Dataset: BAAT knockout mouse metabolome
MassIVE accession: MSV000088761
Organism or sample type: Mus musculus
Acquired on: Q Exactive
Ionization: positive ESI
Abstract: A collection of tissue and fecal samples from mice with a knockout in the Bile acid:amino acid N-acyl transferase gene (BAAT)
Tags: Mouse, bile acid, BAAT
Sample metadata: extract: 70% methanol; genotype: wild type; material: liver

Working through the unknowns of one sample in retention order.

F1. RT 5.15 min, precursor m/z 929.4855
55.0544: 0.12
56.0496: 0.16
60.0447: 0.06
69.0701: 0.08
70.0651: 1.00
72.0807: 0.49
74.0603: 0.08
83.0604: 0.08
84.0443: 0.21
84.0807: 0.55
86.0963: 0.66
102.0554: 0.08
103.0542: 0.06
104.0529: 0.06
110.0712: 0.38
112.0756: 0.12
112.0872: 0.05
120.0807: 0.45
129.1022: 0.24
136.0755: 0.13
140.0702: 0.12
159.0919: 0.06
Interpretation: Fragments with one fitting formula: 159.0919 C10H11N2+, 136.0755 C8H10NO+, 129.1022 C6H13N2O+, 120.0807 C8H10N+, 112.0756 C6H10NO+, 110.0712 C5H8N3+, 103.0542 C8H7+, 102.0554 C4H8NO2+, 86.0963 C5H12N+, 84.0807 C5H10N+, 84.0443 C4H6NO+, 83.0604 C4H7N2+, 74.0603 C3H8NO+, 72.0807 C4H10N+, 70.0651 C4H8N+, 69.0701 C5H9+, 60.0447 C2H6NO+, 56.0496 C3H6N+, 55.0544 C4H7+.

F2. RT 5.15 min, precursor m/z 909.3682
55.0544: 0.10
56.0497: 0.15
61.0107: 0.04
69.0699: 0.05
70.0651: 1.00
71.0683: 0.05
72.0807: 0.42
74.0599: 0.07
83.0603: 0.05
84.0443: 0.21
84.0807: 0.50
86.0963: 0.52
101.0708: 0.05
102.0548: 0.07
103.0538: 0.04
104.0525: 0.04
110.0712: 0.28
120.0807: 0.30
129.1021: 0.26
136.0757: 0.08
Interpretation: Fragments with one fitting formula: 136.0757 C8H10NO+, 129.1021 C6H13N2O+, 120.0807 C8H10N+, 110.0712 C5H8N3+, 102.0548 C4H8NO2+, 101.0708 C4H9N2O+, 86.0963 C5H12N+, 84.0807 C5H10N+, 84.0443 C4H6NO+, 83.0603 C4H7N2+, 74.0599 C3H8NO+, 72.0807 C4H10N+, 70.0651 C4H8N+, 56.0497 C3H6N+, 55.0544 C4H7+.

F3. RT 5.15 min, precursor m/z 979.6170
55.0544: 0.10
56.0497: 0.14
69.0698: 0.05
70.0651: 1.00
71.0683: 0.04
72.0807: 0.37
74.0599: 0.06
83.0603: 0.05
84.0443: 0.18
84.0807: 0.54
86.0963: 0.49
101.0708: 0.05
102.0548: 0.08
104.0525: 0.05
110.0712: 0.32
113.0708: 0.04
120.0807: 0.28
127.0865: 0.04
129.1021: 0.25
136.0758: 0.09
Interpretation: Fragments with one fitting formula: 136.0758 C8H10NO+, 129.1021 C6H13N2O+, 120.0807 C8H10N+, 110.0712 C5H8N3+, 102.0548 C4H8NO2+, 101.0708 C4H9N2O+, 86.0963 C5H12N+, 84.0807 C5H10N+, 84.0443 C4H6NO+, 74.0599 C3H8NO+, 72.0807 C4H10N+, 70.0651 C4H8N+, 69.0698 C5H9+, 56.0497 C3H6N+, 55.0544 C4H7+.

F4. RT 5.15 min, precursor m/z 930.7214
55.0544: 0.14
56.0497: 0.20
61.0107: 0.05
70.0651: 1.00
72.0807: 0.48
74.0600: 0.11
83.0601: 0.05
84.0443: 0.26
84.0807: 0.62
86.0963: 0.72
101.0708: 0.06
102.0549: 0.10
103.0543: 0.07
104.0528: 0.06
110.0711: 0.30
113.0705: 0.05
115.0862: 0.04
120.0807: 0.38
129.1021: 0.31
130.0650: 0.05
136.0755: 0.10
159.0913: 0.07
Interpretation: Fragments with one fitting formula: 159.0913 C10H11N2+, 136.0755 C8H10NO+, 129.1021 C6H13N2O+, 120.0807 C8H10N+, 110.0711 C5H8N3+, 103.0543 C8H7+, 102.0549 C4H8NO2+, 101.0708 C4H9N2O+, 86.0963 C5H12N+, 84.0807 C5H10N+, 84.0443 C4H6NO+, 83.0601 C4H7N2+, 74.0600 C3H8NO+, 72.0807 C4H10N+, 70.0651 C4H8N+, 56.0497 C3H6N+, 55.0544 C4H7+.

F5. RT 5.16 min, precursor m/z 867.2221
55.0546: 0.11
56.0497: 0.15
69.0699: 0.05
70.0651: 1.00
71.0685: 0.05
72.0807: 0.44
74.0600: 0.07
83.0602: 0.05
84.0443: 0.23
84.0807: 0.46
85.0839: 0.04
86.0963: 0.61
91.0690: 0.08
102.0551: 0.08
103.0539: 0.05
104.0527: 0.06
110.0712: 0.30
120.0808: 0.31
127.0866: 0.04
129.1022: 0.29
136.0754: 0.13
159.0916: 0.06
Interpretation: Fragments with one fitting formula: 159.0916 C10H11N2+, 136.0754 C8H10NO+, 129.1022 C6H13N2O+, 120.0808 C8H10N+, 110.0712 C5H8N3+, 103.0539 C8H7+, 102.0551 C4H8NO2+, 86.0963 C5H12N+, 84.0807 C5H10N+, 84.0443 C4H6NO+, 74.0600 C3H8NO+, 72.0807 C4H10N+, 70.0651 C4H8N+, 56.0497 C3H6N+, 55.0546 C4H7+.

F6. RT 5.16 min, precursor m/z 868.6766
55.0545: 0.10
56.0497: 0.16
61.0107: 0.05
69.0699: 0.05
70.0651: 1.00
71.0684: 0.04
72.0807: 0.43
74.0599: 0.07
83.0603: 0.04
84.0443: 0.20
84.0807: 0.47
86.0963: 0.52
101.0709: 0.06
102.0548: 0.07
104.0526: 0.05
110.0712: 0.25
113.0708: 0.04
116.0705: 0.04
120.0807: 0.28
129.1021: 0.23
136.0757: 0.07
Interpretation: Fragments with one fitting formula: 136.0757 C8H10NO+, 129.1021 C6H13N2O+, 120.0807 C8H10N+, 110.0712 C5H8N3+, 102.0548 C4H8NO2+, 101.0709 C4H9N2O+, 86.0963 C5H12N+, 84.0807 C5H10N+, 84.0443 C4H6NO+, 74.0599 C3H8NO+, 72.0807 C4H10N+, 70.0651 C4H8N+, 56.0497 C3H6N+, 55.0545 C4H7+.

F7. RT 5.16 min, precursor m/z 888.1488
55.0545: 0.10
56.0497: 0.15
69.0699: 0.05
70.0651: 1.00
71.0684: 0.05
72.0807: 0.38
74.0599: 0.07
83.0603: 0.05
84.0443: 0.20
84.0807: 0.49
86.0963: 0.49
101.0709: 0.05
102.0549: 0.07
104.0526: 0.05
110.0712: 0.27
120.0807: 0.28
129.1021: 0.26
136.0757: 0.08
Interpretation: Fragments with one fitting formula: 136.0757 C8H10NO+, 129.1021 C6H13N2O+, 120.0807 C8H10N+, 110.0712 C5H8N3+, 102.0549 C4H8NO2+, 86.0963 C5H12N+, 84.0807 C5H10N+, 84.0443 C4H6NO+, 74.0599 C3H8NO+, 72.0807 C4H10N+, 70.0651 C4H8N+, 56.0497 C3H6N+, 55.0545 C4H7+.

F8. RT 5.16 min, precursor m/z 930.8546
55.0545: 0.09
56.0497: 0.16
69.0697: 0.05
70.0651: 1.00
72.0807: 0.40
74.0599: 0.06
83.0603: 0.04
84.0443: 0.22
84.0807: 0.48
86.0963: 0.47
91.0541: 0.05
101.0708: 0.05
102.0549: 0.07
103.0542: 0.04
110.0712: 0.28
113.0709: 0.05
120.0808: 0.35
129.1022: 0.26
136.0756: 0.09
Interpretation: Fragments with one fitting formula: 136.0756 C8H10NO+, 129.1022 C6H13N2O+, 120.0808 C8H10N+, 110.0712 C5H8N3+, 102.0549 C4H8NO2+, 86.0963 C5H12N+, 84.0807 C5H10N+, 84.0443 C4H6NO+, 74.0599 C3H8NO+, 72.0807 C4H10N+, 70.0651 C4H8N+, 69.0697 C5H9+, 56.0497 C3H6N+, 55.0545 C4H7+.

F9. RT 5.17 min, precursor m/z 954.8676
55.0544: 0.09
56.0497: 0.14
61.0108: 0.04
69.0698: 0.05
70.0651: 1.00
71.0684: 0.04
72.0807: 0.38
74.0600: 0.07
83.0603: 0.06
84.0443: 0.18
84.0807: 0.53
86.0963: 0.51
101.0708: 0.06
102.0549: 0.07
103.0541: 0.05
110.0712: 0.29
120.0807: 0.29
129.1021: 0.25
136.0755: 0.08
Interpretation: Fragments with one fitting formula: 136.0755 C8H10NO+, 129.1021 C6H13N2O+, 120.0807 C8H10N+, 110.0712 C5H8N3+, 102.0549 C4H8NO2+, 101.0708 C4H9N2O+, 86.0963 C5H12N+, 84.0807 C5H10N+, 84.0443 C4H6NO+, 83.0603 C4H7N2+, 74.0600 C3H8NO+, 72.0807 C4H10N+, 70.0651 C4H8N+, 56.0497 C3H6N+, 55.0544 C4H7+.

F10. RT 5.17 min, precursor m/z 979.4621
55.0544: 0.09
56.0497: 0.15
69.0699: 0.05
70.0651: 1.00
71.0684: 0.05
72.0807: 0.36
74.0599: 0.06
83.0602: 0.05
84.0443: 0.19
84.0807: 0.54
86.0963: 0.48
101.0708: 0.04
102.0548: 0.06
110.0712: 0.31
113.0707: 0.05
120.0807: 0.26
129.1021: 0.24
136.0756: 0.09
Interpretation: Fragments with one fitting formula: 136.0756 C8H10NO+, 129.1021 C6H13N2O+, 120.0807 C8H10N+, 110.0712 C5H8N3+, 102.0548 C4H8NO2+, 86.0963 C5H12N+, 84.0807 C5H10N+, 84.0443 C4H6NO+, 83.0602 C4H7N2+, 74.0599 C3H8NO+, 72.0807 C4H10N+, 70.0651 C4H8N+, 56.0497 C3H6N+, 55.0544 C4H7+.

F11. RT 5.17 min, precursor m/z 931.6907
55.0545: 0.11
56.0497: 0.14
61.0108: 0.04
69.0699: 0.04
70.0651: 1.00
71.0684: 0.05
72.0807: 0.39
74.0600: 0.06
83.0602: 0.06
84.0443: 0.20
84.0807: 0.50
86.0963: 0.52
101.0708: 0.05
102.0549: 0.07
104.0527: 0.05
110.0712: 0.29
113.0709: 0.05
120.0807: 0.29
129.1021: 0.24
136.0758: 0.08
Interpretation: Fragments with one fitting formula: 136.0758 C8H10NO+, 129.1021 C6H13N2O+, 120.0807 C8H10N+, 110.0712 C5H8N3+, 102.0549 C4H8NO2+, 101.0708 C4H9N2O+, 86.0963 C5H12N+, 84.0807 C5H10N+, 84.0443 C4H6NO+, 83.0602 C4H7N2+, 74.0600 C3H8NO+, 72.0807 C4H10N+, 70.0651 C4H8N+, 56.0497 C3H6N+, 55.0545 C4H7+.

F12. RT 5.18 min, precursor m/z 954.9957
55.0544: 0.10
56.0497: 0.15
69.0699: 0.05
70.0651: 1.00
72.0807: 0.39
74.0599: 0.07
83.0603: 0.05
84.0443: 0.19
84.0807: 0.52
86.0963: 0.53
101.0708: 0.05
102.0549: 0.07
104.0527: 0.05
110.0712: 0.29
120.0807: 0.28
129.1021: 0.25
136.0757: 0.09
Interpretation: Fragments with one fitting formula: 136.0757 C8H10NO+, 129.1021 C6H13N2O+, 120.0807 C8H10N+, 110.0712 C5H8N3+, 102.0549 C4H8NO2+, 101.0708 C4H9N2O+, 86.0963 C5H12N+, 84.0807 C5H10N+, 84.0443 C4H6NO+, 83.0603 C4H7N2+, 74.0599 C3H8NO+, 72.0807 C4H10N+, 70.0651 C4H8N+, 56.0497 C3H6N+, 55.0544 C4H7+.

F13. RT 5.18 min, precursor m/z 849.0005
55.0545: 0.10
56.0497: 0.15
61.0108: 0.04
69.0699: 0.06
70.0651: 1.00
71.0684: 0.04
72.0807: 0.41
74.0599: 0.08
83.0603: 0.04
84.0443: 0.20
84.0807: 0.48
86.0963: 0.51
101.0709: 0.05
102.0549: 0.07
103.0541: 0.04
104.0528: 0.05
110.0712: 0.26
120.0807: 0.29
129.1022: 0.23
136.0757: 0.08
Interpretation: Fragments with one fitting formula: 136.0757 C8H10NO+, 129.1022 C6H13N2O+, 120.0807 C8H10N+, 110.0712 C5H8N3+, 102.0549 C4H8NO2+, 86.0963 C5H12N+, 84.0807 C5H10N+, 84.0443 C4H6NO+, 74.0599 C3H8NO+, 72.0807 C4H10N+, 70.0651 C4H8N+, 69.0699 C5H9+, 56.0497 C3H6N+, 55.0545 C4H7+.

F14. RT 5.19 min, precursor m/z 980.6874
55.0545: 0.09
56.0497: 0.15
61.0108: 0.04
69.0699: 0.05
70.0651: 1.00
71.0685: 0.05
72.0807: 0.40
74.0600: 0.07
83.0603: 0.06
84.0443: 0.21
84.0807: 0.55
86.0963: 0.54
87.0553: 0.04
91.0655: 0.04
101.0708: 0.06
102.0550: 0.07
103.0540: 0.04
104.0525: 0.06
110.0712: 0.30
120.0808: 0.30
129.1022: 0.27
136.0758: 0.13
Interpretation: Fragments with one fitting formula: 136.0758 C8H10NO+, 129.1022 C6H13N2O+, 120.0808 C8H10N+, 110.0712 C5H8N3+, 102.0550 C4H8NO2+, 101.0708 C4H9N2O+, 86.0963 C5H12N+, 84.0807 C5H10N+, 84.0443 C4H6NO+, 83.0603 C4H7N2+, 74.0600 C3H8NO+, 72.0807 C4H10N+, 70.0651 C4H8N+, 56.0497 C3H6N+, 55.0545 C4H7+.

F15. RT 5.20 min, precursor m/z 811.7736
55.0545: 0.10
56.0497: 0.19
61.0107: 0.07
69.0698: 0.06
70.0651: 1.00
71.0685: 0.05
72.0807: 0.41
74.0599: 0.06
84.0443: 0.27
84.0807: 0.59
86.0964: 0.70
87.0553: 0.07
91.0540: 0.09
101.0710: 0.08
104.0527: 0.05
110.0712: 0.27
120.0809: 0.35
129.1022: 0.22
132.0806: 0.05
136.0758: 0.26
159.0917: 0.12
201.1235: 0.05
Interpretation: Fragments with one fitting formula: 159.0917 C10H11N2+, 136.0758 C8H10NO+, 132.0806 C9H10N+, 129.1022 C6H13N2O+, 120.0809 C8H10N+, 110.0712 C5H8N3+, 101.0710 C4H9N2O+, 91.0540 C7H7+, 87.0553 C3H7N2O+, 86.0964 C5H12N+, 84.0807 C5H10N+, 84.0443 C4H6NO+, 74.0599 C3H8NO+, 72.0807 C4H10N+, 70.0651 C4H8N+, 69.0698 C5H9+, 56.0497 C3H6N+, 55.0545 C4H7+.

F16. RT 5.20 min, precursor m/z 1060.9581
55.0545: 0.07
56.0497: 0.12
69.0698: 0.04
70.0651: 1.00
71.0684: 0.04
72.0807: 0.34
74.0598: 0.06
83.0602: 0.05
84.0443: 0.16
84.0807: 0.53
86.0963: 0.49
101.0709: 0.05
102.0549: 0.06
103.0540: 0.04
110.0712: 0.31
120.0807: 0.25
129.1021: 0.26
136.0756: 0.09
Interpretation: Fragments with one fitting formula: 136.0756 C8H10NO+, 129.1021 C6H13N2O+, 120.0807 C8H10N+, 110.0712 C5H8N3+, 102.0549 C4H8NO2+, 101.0709 C4H9N2O+, 86.0963 C5H12N+, 84.0807 C5H10N+, 84.0443 C4H6NO+, 74.0598 C3H8NO+, 72.0807 C4H10N+, 70.0651 C4H8N+, 56.0497 C3H6N+, 55.0545 C4H7+.

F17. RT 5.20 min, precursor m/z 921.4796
55.0545: 0.11 C4H7+
56.0497: 0.14 C3H6N+
60.0446: 0.04 C2H6NO+
61.0108: 0.04 C2H5S+
69.0699: 0.04 C5H9+
70.0651: 1.00 C4H8N+
71.0685: 0.04
72.0807: 0.39 C4H10N+
74.0599: 0.07 C3H8NO+
83.0602: 0.05 C4H7N2+
84.0443: 0.19 C4H6NO+
84.0807: 0.53 C5H10N+
86.0963: 0.58 C5H12N+
91.0541: 0.06 C7H7+
101.0707: 0.06 C4H9N2O+
102.0548: 0.06 C4H8NO2+
110.0713: 0.28
120.0808: 0.33 C8H10N+
129.1022: 0.24 C6H13N2O+
136.0762: 0.09 C8H10NO+
159.0916: 0.04 C10H11N2+
Interpretation: Likely formula C21H39NO7S ([2M+Na]+, ion C42H78N2NaO14S2+). This ion alone may not settle the call. (p = 0.73)

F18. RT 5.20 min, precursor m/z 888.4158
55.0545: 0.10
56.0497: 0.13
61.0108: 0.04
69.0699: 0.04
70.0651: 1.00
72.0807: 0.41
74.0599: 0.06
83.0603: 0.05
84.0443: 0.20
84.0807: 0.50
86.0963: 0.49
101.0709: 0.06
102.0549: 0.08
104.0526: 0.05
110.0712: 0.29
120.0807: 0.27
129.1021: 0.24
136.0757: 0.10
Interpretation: Fragments with one fitting formula: 136.0757 C8H10NO+, 129.1021 C6H13N2O+, 120.0807 C8H10N+, 110.0712 C5H8N3+, 102.0549 C4H8NO2+, 101.0709 C4H9N2O+, 86.0963 C5H12N+, 84.0807 C5H10N+, 84.0443 C4H6NO+, 74.0599 C3H8NO+, 72.0807 C4H10N+, 70.0651 C4H8N+, 56.0497 C3H6N+, 55.0545 C4H7+.

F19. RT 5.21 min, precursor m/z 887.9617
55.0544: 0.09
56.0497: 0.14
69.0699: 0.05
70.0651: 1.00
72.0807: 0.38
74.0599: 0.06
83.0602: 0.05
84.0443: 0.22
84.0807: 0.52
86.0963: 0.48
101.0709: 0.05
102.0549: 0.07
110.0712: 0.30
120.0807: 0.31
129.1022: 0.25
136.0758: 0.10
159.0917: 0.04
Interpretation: Fragments with one fitting formula: 136.0758 C8H10NO+, 129.1022 C6H13N2O+, 120.0807 C8H10N+, 110.0712 C5H8N3+, 102.0549 C4H8NO2+, 101.0709 C4H9N2O+, 86.0963 C5H12N+, 84.0807 C5H10N+, 84.0443 C4H6NO+, 83.0602 C4H7N2+, 74.0599 C3H8NO+, 72.0807 C4H10N+, 70.0651 C4H8N+, 69.0699 C5H9+, 56.0497 C3H6N+, 55.0544 C4H7+.

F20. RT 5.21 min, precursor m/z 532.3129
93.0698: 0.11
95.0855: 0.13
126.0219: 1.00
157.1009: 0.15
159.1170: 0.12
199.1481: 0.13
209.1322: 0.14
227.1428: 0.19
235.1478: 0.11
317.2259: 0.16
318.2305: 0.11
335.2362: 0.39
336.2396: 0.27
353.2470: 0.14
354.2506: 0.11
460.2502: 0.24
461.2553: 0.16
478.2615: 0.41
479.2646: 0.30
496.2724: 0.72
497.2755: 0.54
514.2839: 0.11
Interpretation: Likely formula C26H43NO7S ([M+NH4]+, ion C26H47N2O7S+). Class: Steroids and steroid derivatives. The selected precursor is its M+1 isotope peak. (p = 0.90)

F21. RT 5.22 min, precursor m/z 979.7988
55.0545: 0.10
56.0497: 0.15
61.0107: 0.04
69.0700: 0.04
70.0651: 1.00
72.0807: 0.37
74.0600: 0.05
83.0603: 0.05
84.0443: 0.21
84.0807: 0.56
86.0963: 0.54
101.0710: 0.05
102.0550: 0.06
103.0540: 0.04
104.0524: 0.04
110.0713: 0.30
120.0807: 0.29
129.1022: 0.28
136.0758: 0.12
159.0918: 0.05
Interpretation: Fragments with one fitting formula: 136.0758 C8H10NO+, 129.1022 C6H13N2O+, 120.0807 C8H10N+, 110.0713 C5H8N3+, 102.0550 C4H8NO2+, 101.0710 C4H9N2O+, 86.0963 C5H12N+, 84.0807 C5H10N+, 84.0443 C4H6NO+, 83.0603 C4H7N2+, 74.0600 C3H8NO+, 72.0807 C4H10N+, 70.0651 C4H8N+, 56.0497 C3H6N+, 55.0545 C4H7+.

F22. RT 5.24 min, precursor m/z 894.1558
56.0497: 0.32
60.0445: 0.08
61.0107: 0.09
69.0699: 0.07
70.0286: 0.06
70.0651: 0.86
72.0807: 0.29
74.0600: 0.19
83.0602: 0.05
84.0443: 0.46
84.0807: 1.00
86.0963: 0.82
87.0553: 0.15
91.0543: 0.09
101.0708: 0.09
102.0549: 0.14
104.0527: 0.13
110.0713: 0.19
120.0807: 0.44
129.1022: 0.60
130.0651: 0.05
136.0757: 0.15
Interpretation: Fragments with one fitting formula: 136.0757 C8H10NO+, 130.0651 C9H8N+, 129.1022 C6H13N2O+, 120.0807 C8H10N+, 110.0713 C5H8N3+, 102.0549 C4H8NO2+, 101.0708 C4H9N2O+, 91.0543 C7H7+, 87.0553 C3H7N2O+, 86.0963 C5H12N+, 84.0807 C5H10N+, 84.0443 C4H6NO+, 83.0602 C4H7N2+, 74.0600 C3H8NO+, 72.0807 C4H10N+, 70.0651 C4H8N+, 70.0286 C3H4NO+, 69.0699 C5H9+, 60.0445 C2H6NO+, 56.0497 C3H6N+.
